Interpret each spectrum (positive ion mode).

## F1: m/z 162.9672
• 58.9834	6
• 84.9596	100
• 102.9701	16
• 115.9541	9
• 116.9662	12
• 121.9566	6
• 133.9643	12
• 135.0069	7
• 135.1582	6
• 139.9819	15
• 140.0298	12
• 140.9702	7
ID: Reads as inorganic or metal-containing ion. Elutes at 0.2 min.

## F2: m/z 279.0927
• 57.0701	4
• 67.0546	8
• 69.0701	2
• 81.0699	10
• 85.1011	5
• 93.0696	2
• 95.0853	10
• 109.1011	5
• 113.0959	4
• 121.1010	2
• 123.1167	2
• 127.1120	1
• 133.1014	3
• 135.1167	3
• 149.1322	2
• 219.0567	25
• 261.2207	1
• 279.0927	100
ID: Ion formula C18H16OP+; adduct and structure open. Elutes at 2.3 min.

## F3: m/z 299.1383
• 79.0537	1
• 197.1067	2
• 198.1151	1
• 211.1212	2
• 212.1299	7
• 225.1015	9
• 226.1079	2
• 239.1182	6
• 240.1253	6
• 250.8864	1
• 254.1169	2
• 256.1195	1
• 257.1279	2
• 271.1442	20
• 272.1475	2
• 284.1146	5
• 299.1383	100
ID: Neutral losses: CO to 271.1442, C2H2O to 257.1279, C2H4O2 to 239.1182. Candidate ion formulas, none certain: C17H19N2O3+ (84% of fragment height). If right, neutral C17H18N2O3, [M+H]+. Assuming C17H19N2O3+: fragment formulas: 271.1442 C16H19N2O2+, 239.1182 C15H15N2O+, 225.1015 C14H13N2O+. Elutes at 3.0 min.

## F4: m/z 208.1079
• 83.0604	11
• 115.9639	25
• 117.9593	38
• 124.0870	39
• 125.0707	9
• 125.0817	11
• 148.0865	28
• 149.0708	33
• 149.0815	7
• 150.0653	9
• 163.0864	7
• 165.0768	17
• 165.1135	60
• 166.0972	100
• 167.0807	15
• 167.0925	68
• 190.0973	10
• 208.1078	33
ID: Neutral losses: C2H2O to 166.0972, C2H4O2 to 148.0865. Fragment formulas: 166.0972 C8H12N3O+, 149.0708 C8H9N2O+, 124.0870 C6H10N3+. Ion C10H14N3O2+, likely [M+H]+ of C10H13N3O2; structure open. Elutes at 5.7 min.

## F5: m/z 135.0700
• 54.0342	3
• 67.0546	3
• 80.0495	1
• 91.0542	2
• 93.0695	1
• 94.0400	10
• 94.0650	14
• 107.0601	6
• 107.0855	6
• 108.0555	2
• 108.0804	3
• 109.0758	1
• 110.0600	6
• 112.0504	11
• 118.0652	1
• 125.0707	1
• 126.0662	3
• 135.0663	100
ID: Unknown. Elutes at 5.7 min.

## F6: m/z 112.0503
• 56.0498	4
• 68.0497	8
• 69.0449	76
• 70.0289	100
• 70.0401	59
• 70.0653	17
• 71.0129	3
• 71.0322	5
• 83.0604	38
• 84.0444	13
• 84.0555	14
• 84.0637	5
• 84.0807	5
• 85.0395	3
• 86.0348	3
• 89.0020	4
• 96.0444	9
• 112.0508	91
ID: Neutral losses: CO to 84.0555, C2H2O to 70.0401, HNCO to 69.0449. Main product ions: 84.0555 C3H6N3+, 70.0289 C3H4NO+, 69.0449 C3H5N2+, 56.0498 C3H6N+. Ion C4H6N3O+, likely [M+H]+ of C4H5N3O; structure open. Elutes at 5.8 min.

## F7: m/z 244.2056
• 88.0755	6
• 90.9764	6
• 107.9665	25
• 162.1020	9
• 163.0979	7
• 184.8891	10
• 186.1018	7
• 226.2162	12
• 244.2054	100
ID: Not annotated. Elutes at 5.9 min.

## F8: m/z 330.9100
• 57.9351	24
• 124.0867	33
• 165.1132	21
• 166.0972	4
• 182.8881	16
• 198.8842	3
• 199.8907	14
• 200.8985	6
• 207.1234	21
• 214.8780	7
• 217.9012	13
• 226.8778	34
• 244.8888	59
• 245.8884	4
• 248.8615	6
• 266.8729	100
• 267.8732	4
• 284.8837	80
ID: Reads as inorganic or metal-containing ion. Elutes at 6.0 min.

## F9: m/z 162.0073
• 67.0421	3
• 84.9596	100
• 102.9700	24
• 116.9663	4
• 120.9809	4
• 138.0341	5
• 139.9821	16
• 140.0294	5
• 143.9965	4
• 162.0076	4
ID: Reads as inorganic or metal-containing ion. Elutes at 8.4 min.

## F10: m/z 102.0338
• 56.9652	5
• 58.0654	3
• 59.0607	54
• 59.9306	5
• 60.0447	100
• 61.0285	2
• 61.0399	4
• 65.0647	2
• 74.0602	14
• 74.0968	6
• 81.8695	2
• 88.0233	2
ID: Unassigned. Elutes at 10.5 min.

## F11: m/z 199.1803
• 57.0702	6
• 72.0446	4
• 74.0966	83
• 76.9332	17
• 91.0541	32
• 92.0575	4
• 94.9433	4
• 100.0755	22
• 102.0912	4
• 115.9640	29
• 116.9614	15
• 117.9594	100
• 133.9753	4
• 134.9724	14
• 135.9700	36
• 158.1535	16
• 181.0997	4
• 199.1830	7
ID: Fragment formulas: 91.0541 C7H7+, 74.0966 C4H12N+. Ion C11H23N2O+, likely [M+H]+ of C11H22N2O; structure open. Some main peaks are unassigned, so the spectrum may be mixed. Elutes at 10.5 min.

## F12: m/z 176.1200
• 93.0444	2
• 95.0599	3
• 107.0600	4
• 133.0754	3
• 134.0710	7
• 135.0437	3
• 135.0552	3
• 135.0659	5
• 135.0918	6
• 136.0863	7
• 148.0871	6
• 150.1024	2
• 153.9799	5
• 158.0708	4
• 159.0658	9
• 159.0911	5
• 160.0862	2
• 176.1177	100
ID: Fragment formulas: 136.0863 C7H10N3+, 134.0710 C7H8N3+. Ion formula C10H14N3+; adduct and structure open. Elutes at 13.9 min.

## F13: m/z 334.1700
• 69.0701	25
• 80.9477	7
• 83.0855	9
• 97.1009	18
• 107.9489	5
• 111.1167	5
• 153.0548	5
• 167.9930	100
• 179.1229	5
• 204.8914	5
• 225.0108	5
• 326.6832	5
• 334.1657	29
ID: No annotation. Elutes at 13.9 min.

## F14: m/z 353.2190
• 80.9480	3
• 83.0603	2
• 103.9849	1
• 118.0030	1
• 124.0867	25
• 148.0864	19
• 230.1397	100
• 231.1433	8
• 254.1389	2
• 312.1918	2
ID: No annotation. Elutes at 13.9 min.

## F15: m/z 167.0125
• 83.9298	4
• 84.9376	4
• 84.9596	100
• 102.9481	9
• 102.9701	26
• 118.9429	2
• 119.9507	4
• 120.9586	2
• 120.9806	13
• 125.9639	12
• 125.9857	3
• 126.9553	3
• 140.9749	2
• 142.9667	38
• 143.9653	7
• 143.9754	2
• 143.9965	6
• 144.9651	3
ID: Reads as inorganic or metal-containing ion. Elutes at 14.3 min.

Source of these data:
Instrument: Q Exactive
Study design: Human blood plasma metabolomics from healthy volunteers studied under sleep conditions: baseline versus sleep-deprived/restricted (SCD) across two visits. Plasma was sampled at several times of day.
Run type: blank
Method: C18 positive mode Q Exactive
Study: ONR Primary - Human-Plasma
